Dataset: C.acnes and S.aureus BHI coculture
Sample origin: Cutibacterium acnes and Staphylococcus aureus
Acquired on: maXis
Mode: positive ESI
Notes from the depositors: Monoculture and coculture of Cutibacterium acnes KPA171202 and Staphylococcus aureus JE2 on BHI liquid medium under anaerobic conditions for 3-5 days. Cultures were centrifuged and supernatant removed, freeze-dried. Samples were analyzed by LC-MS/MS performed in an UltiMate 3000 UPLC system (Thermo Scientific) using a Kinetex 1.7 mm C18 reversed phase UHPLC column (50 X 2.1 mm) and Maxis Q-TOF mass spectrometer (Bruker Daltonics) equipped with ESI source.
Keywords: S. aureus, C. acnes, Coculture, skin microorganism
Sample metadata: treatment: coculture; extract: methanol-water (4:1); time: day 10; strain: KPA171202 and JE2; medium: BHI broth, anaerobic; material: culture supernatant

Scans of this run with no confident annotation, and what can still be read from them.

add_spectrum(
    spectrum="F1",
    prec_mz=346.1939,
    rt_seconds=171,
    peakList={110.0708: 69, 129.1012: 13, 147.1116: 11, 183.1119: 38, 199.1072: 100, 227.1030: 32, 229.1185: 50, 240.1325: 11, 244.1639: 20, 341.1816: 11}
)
Small ions: 147.1116 C6H15N2O2+, 110.0708 C5H8N3+. Possible markers: 110.0708 (histidine immonium).

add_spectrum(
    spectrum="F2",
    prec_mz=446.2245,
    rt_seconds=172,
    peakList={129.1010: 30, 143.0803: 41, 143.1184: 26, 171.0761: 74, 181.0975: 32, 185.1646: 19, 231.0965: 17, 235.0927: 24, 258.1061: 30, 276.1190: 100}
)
Small ions: 143.0803 C6H11N2O2+.

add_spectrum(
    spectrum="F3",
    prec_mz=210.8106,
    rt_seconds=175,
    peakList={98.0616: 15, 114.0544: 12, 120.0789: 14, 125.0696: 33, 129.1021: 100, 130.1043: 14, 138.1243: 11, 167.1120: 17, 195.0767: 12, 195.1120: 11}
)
Unknown.

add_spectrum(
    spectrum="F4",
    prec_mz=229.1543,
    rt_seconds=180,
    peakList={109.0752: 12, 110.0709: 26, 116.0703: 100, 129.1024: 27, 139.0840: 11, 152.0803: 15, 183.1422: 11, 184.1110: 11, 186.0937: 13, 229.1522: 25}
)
Tentative composition C11H21N2O3+. Likely class: Carboxylic acids and derivatives.
Peaks:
  m/z 109.0752 C6H9N2+
  m/z 116.0703 C5H10NO2+
  m/z 129.1024 C6H13N2O+
  m/z 229.1522 C11H21N2O3+ precursor

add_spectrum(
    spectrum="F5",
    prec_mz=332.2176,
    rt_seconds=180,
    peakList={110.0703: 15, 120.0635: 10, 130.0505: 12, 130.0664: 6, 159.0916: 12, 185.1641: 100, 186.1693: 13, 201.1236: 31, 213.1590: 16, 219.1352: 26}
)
Tentative composition C15H30N3O5+.
Peaks:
  m/z 110.0703 C5H8N3+
  m/z 159.0916 C10H11N2+
  m/z 185.1641 C10H21N2O+
  m/z 213.1590 C11H21N2O2+
  m/z 219.1352 C12H17N3O+•
Ranked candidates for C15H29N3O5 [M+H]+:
  Leu-Val-Thr, CC(C)CC(N)C(=O)NC(C(=O)NC(C(=O)O)C(C)O)C(C)C (0.13)
  Val-Leu-Thr, CC(C)CC(NC(=O)C(N)C(C)C)C(=O)NC(C(=O)O)C(C)O (0.04)
  Ile-Val-Thr, CCC(C)C(N)C(=O)NC(C(=O)NC(C(=O)O)C(C)O)C(C)C (0.04)
  CCCC(NC(=O)C(N)CC(C)C)C(=O)NC(C(=O)O)C(C)O (in silico) (0.03)
  none of these (0.76)

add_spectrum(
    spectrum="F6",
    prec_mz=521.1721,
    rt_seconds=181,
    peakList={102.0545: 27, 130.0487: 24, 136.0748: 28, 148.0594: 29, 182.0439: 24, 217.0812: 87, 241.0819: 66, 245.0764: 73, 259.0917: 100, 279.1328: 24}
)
C19H29N4O13+; most likely C19H28N4O13 as [M+H]+. No structure assigned.
Peaks:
  m/z 102.0545 C4H8NO2+
  m/z 130.0487 C5H8NO3+
  m/z 136.0748 C8H10NO+
  m/z 148.0594 C5H10NO4+
  m/z 182.0439 C8H8NO4+
  m/z 217.0812 C8H13N2O5+
  m/z 245.0764 C9H13N2O6+
  m/z 259.0917 C10H15N2O6+
  m/z 279.1328 C14H19N2O4+
Ranked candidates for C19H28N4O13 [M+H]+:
  NC(CC(=O)O)C(=O)NC(CCC(=O)O)C(=O)NC(CCC(=O)O)C(=O)NC(CCC(=O)O)C(=O)O (in silico) (0.09)
  NC(CC(=O)O)C(=O)NC(CCC(=O)O)C(=O)NC(CCC(=O)NC(CCC(=O)O)C(=O)O)C(=O)O (in silico) (0.03)
  none of these (0.88)

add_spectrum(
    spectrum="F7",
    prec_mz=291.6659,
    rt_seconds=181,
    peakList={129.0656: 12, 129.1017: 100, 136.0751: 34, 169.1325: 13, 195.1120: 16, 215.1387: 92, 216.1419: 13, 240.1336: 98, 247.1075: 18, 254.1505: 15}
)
No annotation.

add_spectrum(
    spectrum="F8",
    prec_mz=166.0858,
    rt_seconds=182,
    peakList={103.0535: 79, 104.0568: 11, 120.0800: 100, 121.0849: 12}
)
[M+H]+ of C9H11NO2; best candidate, uncertain: Phenylalanine, NC(Cc1ccccc1)C(=O)O. Likely class: Carboxylic acids and derivatives.
Peaks:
  m/z 103.0535 C8H7+ (loss of CH5NO2)
  m/z 120.0800 C8H10N+ (loss of CH2O2)
Ranked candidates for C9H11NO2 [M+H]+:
  Phenylalanine, NC(Cc1ccccc1)C(=O)O (0.69)
  none of these (0.31)

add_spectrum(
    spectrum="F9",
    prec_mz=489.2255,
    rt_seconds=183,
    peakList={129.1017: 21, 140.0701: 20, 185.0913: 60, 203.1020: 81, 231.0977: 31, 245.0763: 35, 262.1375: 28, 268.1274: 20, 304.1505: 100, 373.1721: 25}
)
Small ions: 140.0701 C7H10NO2+, 129.1017 C6H13N2O+.

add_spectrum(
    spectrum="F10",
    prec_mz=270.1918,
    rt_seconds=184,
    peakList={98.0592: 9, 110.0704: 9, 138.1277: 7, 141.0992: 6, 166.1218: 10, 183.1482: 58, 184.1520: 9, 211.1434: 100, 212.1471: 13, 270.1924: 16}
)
Tentatively cyclo(L-Leu-Arg), CC(C)CC1NC(=O)C(CCCNC(=N)N)NC1=O or a related isomer (C12H23N5O2, [M+H]+). Likely class: Carboxylic acids and derivatives.
Peaks:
  m/z 98.0592 C5H8NO+
  m/z 110.0704 C5H8N3+
  m/z 138.1277 C9H16N+
  m/z 166.1218 C10H16NO+
  m/z 183.1482 C10H19N2O+ (loss of C2H5N3O)
  m/z 211.1434 C11H19N2O2+ (loss of CH5N3)
  m/z 270.1924 C12H24N5O2+ precursor
Ranked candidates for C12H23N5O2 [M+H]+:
  cyclo(L-Leu-Arg), CC(C)CC1NC(=O)C(CCCNC(=N)N)NC1=O (0.36)
  CCC(C)C1NC(=O)C(CCCNC(=N)N)NC1=O (in silico) (0.08)
  none of these (0.56)

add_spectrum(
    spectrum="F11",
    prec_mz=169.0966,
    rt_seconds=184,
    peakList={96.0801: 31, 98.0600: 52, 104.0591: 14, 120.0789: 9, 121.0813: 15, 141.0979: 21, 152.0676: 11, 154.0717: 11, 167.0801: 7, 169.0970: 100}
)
The ion is C8H13N2O2+. A better scan would help confirm this.

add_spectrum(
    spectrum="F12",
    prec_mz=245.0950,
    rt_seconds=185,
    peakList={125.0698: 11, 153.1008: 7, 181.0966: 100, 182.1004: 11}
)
Tentatively Cyclo(L-Pro-OMet), C[S+]([O-])CCC1NC(=O)C2CCCN2C1=O or a related isomer (C10H16N2O3S, [M+H]+). Likely class: Carboxylic acids and derivatives.
Peaks:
  m/z 125.0698 C6H9N2O+
  m/z 153.1008 C8H13N2O+ (loss of C2H4O2S)
  m/z 181.0966 C9H13N2O2+ (loss of CH4OS)
Ranked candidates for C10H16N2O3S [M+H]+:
  Cyclo(L-Pro-OMet), C[S+]([O-])CCC1NC(=O)C2CCCN2C1=O (0.63)
  none of these (0.37)

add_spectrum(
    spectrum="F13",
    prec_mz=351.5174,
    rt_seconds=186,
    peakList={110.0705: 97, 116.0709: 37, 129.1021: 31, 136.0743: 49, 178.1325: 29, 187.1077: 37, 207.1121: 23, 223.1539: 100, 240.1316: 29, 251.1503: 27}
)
Small ions: 129.1021 C6H13N2O+, 110.0705 C5H8N3+. Possible markers: 110.0705 (histidine immonium).

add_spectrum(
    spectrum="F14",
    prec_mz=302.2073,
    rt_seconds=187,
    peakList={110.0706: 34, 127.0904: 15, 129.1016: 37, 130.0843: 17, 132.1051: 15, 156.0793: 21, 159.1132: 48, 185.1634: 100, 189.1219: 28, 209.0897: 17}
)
Small ions: 129.1016 C6H13N2O+, 110.0706 C5H8N3+. Possible markers: 110.0706 (histidine immonium).

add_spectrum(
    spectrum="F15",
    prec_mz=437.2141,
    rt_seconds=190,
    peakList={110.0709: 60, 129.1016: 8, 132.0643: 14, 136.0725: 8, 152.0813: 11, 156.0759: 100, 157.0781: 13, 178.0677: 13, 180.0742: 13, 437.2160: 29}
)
Small ions: 156.0759 C6H10N3O2+, 152.0813 C7H10N3O+, 132.0643 C5H10NO3+, 129.1016 C6H13N2O+, 110.0709 C5H8N3+. Possible markers: 110.0709 (histidine immonium).

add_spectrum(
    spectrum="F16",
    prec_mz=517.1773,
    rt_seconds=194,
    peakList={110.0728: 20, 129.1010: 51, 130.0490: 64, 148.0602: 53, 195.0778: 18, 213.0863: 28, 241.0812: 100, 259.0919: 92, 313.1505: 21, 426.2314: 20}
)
Tentative composition C20H29N4O12+.
Peaks:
  m/z 129.1010 C6H13N2O+
  m/z 130.0490 C5H8NO3+
  m/z 148.0602 C5H10NO4+
  m/z 195.0778 C12H9N3+•
  m/z 213.0863 C9H13N2O4+
  m/z 241.0812 C10H13N2O5+
  m/z 259.0919 C10H15N2O6+

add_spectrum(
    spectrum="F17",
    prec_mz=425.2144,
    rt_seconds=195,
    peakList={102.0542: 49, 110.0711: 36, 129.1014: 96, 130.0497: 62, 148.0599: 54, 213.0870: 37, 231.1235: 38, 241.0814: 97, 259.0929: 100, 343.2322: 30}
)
Small ions: 148.0599 C5H10NO4+, 130.0497 C5H8NO3+, 102.0542 C4H8NO2+.

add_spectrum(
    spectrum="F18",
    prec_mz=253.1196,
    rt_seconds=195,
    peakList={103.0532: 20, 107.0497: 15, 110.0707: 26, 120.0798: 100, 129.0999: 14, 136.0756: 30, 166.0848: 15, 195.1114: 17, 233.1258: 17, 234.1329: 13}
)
Small ions: 136.0756 C8H10NO+, 120.0798 C8H10N+, 110.0707 C5H8N3+, 103.0532 C8H7+. Possible markers: 136.0756 (tyrosine immonium), 120.0798 (phenylalanine immonium), 110.0707 (histidine immonium).

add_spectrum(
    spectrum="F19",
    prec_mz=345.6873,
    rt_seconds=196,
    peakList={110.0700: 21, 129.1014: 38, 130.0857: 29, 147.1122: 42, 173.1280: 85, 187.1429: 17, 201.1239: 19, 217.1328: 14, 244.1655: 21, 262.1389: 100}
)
Small ions: 130.0857 C6H12NO2+, 129.1014 C6H13N2O+, 110.0700 C5H8N3+. Possible markers: 110.0700 (histidine immonium).

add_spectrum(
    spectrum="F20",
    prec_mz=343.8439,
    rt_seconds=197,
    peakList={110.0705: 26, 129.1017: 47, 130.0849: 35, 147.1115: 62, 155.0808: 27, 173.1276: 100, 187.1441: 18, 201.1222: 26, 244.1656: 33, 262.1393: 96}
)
Small ions: 129.1017 C6H13N2O+, 110.0705 C5H8N3+. Possible markers: 110.0705 (histidine immonium).

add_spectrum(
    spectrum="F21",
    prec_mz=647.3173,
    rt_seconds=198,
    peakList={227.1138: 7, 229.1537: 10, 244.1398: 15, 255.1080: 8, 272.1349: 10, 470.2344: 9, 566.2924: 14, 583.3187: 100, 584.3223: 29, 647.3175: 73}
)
Tentative composition C26H47N8O9S+.
Peaks:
  m/z 229.1537 C11H21N2O3+
  m/z 244.1398 C9H18N5O3+
  m/z 272.1349 C10H18N5O4+
  m/z 647.3175 C26H47N8O9S+ precursor

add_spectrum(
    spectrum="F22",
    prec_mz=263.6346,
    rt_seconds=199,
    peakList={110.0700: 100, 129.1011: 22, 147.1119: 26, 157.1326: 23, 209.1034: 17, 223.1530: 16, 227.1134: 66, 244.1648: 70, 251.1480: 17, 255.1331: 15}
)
No annotation.

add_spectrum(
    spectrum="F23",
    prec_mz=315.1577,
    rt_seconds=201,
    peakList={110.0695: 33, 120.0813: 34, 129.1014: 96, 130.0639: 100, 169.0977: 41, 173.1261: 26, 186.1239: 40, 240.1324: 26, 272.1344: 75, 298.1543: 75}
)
Small ions: 130.0639 C9H8N+, 129.1014 C6H13N2O+. Possible markers: 130.0639 (indole methylene).

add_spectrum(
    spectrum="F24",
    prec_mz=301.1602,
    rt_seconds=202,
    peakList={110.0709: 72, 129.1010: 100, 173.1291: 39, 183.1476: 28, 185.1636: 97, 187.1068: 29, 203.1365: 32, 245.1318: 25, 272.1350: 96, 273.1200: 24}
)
Small ions: 110.0709 C5H8N3+. Possible markers: 110.0709 (histidine immonium).

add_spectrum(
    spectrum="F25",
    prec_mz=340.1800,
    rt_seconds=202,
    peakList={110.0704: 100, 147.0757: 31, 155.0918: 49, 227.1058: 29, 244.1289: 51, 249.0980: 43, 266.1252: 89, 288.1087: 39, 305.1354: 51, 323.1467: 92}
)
Small ions: 155.0918 C6H11N4O+, 147.0757 C5H11N2O3+, 110.0704 C5H8N3+. Possible markers: 110.0704 (histidine immonium).

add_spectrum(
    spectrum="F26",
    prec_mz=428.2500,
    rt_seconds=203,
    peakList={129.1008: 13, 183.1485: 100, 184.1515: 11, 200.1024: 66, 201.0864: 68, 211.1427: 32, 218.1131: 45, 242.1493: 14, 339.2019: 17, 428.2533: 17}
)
Tentatively CCC(C)C(NC(=O)C1CCCN1)C(=O)NC(CCC(N)=O)C(=O)NC(C)C(=O)O or a related isomer (C19H33N5O6, [M+H]+). Likely class: Polypeptides.
Peaks:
  m/z 129.1008 C6H13N2O+
  m/z 183.1485 C10H19N2O+
  m/z 200.1024 C8H14N3O3+
  m/z 201.0864 C8H13N2O4+
  m/z 211.1427 C11H19N2O2+
  m/z 218.1131 C8H16N3O4+
  m/z 242.1493 C11H20N3O3+
  m/z 339.2019 C16H27N4O4+ (loss of C3H7NO2)
  m/z 428.2533 C19H34N5O6+ precursor
Ranked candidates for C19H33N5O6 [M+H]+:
  CCC(C)C(NC(=O)C1CCCN1)C(=O)NC(CCC(N)=O)C(=O)NC(C)C(=O)O (0.18)
  CC(C)CC(NC(=O)C1CCCN1)C(=O)NC(CCC(N)=O)C(=O)NC(C)C(=O)O (0.11)
  none of these (0.71)

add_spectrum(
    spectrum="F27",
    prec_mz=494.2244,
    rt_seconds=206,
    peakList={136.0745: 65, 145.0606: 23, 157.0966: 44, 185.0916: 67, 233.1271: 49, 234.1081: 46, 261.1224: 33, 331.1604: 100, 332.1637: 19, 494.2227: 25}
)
Tentatively CC(NC(=O)CNC(=O)C(CO)NC(=O)C1CCCN1C(=O)C(N)Cc1ccc(O)cc1)C(=O)O or a related isomer (C22H31N5O8, [M+H]+). Likely class: Polypeptides.
Peaks:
  m/z 136.0745 C8H10NO+
  m/z 145.0606 C5H9N2O3+
  m/z 157.0966 C7H13N2O2+
  m/z 185.0916 C8H13N2O3+
  m/z 233.1271 C13H17N2O2+
  m/z 234.1081 C8H16N3O5+
  m/z 261.1224 C14H17N2O3+
  m/z 331.1604 C13H23N4O6+
  m/z 494.2227 C22H32N5O8+ precursor
Ranked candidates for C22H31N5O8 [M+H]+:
  CC(NC(=O)CNC(=O)C(CO)NC(=O)C1CCCN1C(=O)C(N)Cc1ccc(O)cc1)C(=O)O (0.69)
  none of these (0.31)

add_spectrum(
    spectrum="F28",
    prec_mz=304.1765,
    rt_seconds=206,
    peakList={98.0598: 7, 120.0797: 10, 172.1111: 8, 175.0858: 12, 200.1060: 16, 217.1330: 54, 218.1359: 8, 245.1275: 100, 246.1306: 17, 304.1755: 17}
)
[M+H]+ of C15H21N5O2; probably N=C(N)NCCCC1NC(=O)C(Cc2ccccc2)NC1=O or a near isomer. Likely class: Carboxylic acids and derivatives.
Peaks:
  m/z 98.0598 C5H8NO+
  m/z 120.0797 C8H10N+
  m/z 172.1111 C12H14N+
  m/z 175.0858 C10H11N2O+
  m/z 200.1060 C13H14NO+
  m/z 217.1330 C13H17N2O+ (loss of C2H5N3O)
  m/z 245.1275 C14H17N2O2+ (loss of CH5N3)
  m/z 304.1755 C15H22N5O2+ precursor
Ranked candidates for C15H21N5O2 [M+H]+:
  N=C(N)NCCCC1NC(=O)C(Cc2ccccc2)NC1=O (0.78)
  none of these (0.22)

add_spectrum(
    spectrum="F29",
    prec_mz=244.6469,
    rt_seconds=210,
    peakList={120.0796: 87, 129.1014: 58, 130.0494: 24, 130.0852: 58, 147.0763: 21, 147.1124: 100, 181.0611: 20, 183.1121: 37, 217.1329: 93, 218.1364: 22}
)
No annotation.

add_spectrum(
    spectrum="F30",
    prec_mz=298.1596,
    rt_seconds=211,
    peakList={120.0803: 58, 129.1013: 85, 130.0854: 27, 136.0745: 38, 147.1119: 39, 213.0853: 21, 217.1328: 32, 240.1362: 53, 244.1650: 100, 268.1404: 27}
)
Small ions: 147.1119 C6H15N2O2+, 120.0803 C8H10N+. Possible markers: 120.0803 (phenylalanine immonium).

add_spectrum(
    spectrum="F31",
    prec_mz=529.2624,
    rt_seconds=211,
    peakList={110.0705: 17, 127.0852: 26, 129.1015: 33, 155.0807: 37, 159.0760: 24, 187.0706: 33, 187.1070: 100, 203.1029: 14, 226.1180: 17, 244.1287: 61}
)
Tentative composition C22H37N6O9+.
Peaks:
  m/z 110.0705 C5H8N3+
  m/z 127.0852 C6H11N2O+
  m/z 129.1015 C6H13N2O+
  m/z 155.0807 C7H11N2O2+
  m/z 159.0760 C6H11N2O3+
  m/z 187.0706 C7H11N2O4+
  m/z 187.1070 C8H15N2O3+
  m/z 203.1029 C9H11N6+
  m/z 226.1180 C10H16N3O3+
  m/z 244.1287 C10H18N3O4+
Ranked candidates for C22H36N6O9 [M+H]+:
  CC(NC(=O)C1CCCN1C(=O)CNC(=O)C(NC(=O)C(CCC(=O)O)NC(=O)CN)C(C)C)C(=O)O (in silico) (0.12)
  none of these (0.88)

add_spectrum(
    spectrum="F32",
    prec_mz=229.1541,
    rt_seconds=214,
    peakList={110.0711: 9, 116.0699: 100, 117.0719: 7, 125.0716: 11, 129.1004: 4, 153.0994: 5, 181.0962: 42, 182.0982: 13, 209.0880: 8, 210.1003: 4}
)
C11H21N2O3+; most likely C11H20N2O3 as [M+H]+. No structure assigned. Likely class: Carboxylic acids and derivatives.
Peaks:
  m/z 116.0699 C5H10NO2+
  m/z 181.0962 C9H13N2O2+ (loss of C2H8O)

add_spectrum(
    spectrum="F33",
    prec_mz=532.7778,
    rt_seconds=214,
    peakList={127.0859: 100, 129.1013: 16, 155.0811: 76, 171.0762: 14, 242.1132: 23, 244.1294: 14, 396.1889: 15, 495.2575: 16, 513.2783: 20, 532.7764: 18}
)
Small ions: 155.0811 C7H11N2O2+, 127.0859 C6H11N2O+.

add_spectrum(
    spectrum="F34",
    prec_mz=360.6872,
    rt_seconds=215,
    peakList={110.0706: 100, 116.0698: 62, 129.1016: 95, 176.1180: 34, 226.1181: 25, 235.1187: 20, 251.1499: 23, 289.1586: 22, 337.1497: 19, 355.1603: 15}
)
Small ions: 129.1016 C6H13N2O+, 116.0698 C5H10NO2+, 110.0706 C5H8N3+. Possible markers: 110.0706 (histidine immonium).
